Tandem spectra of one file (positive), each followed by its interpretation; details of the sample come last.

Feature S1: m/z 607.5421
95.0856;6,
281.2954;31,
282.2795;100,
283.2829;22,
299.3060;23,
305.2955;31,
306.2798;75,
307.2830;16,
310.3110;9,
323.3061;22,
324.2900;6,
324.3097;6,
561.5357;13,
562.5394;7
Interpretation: Tentative composition C37H71N2O4+. Elutes at 374 s.
Peak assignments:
  95.0856: C7H11+
  281.2954: C18H37N2+
  282.2795: C18H36NO+
  299.3060: C18H39N2O+
  305.2955: C20H37N2+
  306.2798: C20H36NO+
  310.3110: C20H40NO+
  323.3061: C20H39N2O+
  324.2900: C20H38NO2+
  561.5357: C36H69N2O2+

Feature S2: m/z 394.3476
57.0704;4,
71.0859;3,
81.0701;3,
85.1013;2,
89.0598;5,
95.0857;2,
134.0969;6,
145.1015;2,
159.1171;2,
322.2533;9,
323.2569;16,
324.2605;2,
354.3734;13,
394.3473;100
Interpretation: Tentative composition C28H44N+. Elutes at 374 s.

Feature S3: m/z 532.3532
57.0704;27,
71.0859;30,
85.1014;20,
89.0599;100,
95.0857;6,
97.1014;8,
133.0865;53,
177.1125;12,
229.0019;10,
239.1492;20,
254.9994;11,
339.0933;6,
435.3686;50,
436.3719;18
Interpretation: Tentatively CCCCCCCCCCCCCCOCCOCCOCCOCCOCCOS(=O)(=O)O or a related isomer (C24H50O9S, [M+NH4]+). Likely class: Organic sulfuric acids and derivatives. Elutes at 374 s.
Peak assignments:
  57.0704: C4H9+
  71.0859: C5H11+
  85.1014: C6H13+
  89.0599: C4H9O2+
  95.0857: C7H11+
  97.1014: C7H13+
  133.0865: C6H13O3+
  177.1125: C8H17O4+
  229.0019: C5H9O8S+
  239.1492: C10H23O6+
  435.3686: C24H51O6+
Chance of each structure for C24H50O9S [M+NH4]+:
  CCCCCCCCCCCCCCOCCOCCOCCOCCOCCOS(=O)(=O)O (0.67)
  something else (0.33)

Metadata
Instrument: Q-Exactive
Study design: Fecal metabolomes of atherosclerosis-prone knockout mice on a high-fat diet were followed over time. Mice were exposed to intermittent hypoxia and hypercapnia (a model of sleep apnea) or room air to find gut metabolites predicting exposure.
Run type: blank
Dataset: assorted dataset
Keywords: hypoxia atherosclerosis sleep apnea
